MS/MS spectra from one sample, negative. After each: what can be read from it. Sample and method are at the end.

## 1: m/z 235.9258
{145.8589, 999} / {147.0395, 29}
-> Likely inorganic or metal-containing ion. The spectrum may be mixed. Retention 483 s. Collision energy 35.

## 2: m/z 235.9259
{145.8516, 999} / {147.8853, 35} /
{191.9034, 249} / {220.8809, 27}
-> Likely inorganic or metal-containing ion. The spectrum may be mixed. Retention 487 s. Collision energy 35.

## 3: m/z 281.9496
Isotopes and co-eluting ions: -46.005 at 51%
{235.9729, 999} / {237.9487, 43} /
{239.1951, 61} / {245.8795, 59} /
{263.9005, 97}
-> Likely inorganic or metal-containing ion. Retention 489 s. Collision energy 35.

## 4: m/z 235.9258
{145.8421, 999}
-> Likely inorganic or metal-containing ion. A better scan would help confirm this. Retention 491 s. Collision energy 35.

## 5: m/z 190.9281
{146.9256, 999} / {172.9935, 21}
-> Likely inorganic or metal-containing ion. Retention 495 s. Collision energy 35.

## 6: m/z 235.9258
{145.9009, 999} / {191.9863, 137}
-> Likely inorganic or metal-containing ion. A better scan would help confirm this. Retention 498 s. Collision energy 35.

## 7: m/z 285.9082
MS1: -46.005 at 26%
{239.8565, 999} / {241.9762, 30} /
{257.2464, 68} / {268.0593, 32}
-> Likely inorganic or metal-containing ion. Retention 500 s. Collision energy 35.

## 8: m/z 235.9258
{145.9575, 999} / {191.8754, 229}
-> Likely inorganic or metal-containing ion. Retention 502 s. Collision energy 35.

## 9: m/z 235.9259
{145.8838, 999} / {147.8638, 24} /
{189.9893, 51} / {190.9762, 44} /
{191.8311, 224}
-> Likely inorganic or metal-containing ion. Retention 506 s. Collision energy 35.

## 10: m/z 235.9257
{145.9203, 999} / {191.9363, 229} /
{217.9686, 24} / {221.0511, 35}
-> Likely inorganic or metal-containing ion. Retention 513 s. Collision energy 35.

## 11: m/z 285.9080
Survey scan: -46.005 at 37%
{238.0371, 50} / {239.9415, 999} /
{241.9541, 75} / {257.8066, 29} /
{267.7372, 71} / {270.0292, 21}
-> Likely inorganic or metal-containing ion. Retention 515 s. Collision energy 35.

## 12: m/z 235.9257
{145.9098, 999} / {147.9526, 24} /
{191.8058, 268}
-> Likely inorganic or metal-containing ion. Retention 521 s. Collision energy 35.

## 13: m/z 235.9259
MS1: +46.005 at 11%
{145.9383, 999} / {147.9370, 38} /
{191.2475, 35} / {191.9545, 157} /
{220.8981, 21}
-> Likely inorganic or metal-containing ion. Retention 525 s. Collision energy 35.

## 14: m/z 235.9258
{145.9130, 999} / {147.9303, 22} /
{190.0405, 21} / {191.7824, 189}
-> Likely inorganic or metal-containing ion. The spectrum may be mixed. Retention 528 s. Collision energy 35.

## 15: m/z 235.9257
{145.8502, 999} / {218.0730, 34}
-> Likely inorganic or metal-containing ion. Retention 532 s. Collision energy 35.

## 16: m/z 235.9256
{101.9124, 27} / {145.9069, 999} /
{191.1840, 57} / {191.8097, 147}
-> Likely inorganic or metal-containing ion. Retention 536 s. Collision energy 35.

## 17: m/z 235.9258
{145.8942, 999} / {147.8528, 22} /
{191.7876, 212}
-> Likely inorganic or metal-containing ion. Retention 540 s. Collision energy 35.

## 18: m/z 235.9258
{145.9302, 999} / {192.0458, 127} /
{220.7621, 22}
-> Likely inorganic or metal-containing ion. Retention 543 s. Collision energy 35.

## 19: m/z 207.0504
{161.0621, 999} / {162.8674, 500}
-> The ion is C7H11O7-. A better scan would help confirm this. Much of the strong signal is not assigned to this ion. The spectrum may be mixed. Retention 545 s. Collision energy 35.

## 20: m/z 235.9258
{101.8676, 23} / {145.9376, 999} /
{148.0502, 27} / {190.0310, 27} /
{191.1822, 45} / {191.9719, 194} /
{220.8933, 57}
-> Likely inorganic or metal-containing ion. Retention 547 s. Collision energy 35.

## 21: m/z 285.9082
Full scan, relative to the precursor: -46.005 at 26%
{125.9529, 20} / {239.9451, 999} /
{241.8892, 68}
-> Likely inorganic or metal-containing ion. Retention 548 s. Collision energy 35.

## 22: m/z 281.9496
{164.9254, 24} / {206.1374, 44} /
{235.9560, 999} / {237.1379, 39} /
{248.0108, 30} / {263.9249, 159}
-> Likely inorganic or metal-containing ion. Retention 549 s. Collision energy 35.

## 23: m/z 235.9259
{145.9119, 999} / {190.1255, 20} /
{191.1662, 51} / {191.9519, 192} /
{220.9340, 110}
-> Likely inorganic or metal-containing ion. A better scan would help confirm this. The spectrum may be mixed. Retention 551 s. Collision energy 35.

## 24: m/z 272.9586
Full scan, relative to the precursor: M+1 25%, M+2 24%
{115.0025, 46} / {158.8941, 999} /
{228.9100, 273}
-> Likely inorganic or metal-containing ion. Retention 554 s. Collision energy 35.

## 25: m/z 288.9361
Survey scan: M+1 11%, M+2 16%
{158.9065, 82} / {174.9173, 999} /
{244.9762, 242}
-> Likely inorganic or metal-containing ion. Retention 555 s. Collision energy 35.

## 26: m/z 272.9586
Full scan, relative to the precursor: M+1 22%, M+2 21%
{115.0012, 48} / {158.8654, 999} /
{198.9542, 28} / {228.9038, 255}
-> Likely inorganic or metal-containing ion. Retention 557 s. Collision energy 35.

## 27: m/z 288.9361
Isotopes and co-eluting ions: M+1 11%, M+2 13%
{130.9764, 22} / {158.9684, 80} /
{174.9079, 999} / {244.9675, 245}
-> Likely inorganic or metal-containing ion. Retention 558 s. Collision energy 35.

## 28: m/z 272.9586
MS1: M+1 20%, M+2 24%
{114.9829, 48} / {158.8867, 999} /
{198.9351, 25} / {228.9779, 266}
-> Likely inorganic or metal-containing ion. Retention 559 s. Collision energy 35.

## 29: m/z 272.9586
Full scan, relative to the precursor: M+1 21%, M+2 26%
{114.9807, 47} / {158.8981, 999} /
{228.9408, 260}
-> Likely inorganic or metal-containing ion. Retention 561 s. Collision energy 35.

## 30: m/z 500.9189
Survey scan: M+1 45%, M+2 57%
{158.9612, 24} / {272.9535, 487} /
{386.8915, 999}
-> Likely inorganic or metal-containing ion. A better scan would help confirm this. Retention 562 s. Collision energy 35.

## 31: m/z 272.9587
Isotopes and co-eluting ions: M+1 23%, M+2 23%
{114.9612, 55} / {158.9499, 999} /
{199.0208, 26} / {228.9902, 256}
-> Likely inorganic or metal-containing ion. A better scan would help confirm this. Retention 563 s. Collision energy 35.

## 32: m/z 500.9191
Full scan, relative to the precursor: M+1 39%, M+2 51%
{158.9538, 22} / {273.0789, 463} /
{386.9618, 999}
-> Likely inorganic or metal-containing ion. A better scan would help confirm this. Retention 564 s. Collision energy 35.

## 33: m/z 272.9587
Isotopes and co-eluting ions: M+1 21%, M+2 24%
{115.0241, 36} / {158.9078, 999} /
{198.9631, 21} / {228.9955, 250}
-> Likely inorganic or metal-containing ion. A better scan would help confirm this. Retention 565 s. Collision energy 35.

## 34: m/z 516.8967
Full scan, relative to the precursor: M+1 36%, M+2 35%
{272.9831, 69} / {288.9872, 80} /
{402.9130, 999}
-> Likely silver adduct ion: AgC16H9NO10Cl-. Retention 565 s. Collision energy 35.

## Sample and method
Listed for the study as a whole: Petroselinum crispum, blank sample
Instrument: LTQ-FT (Thermo Fisher Scientific)
Sample: tissue: shoot; organism: Petroselinum crispum; treatment: cultivation shelf grown
Title: LC-MS analysis of parsley
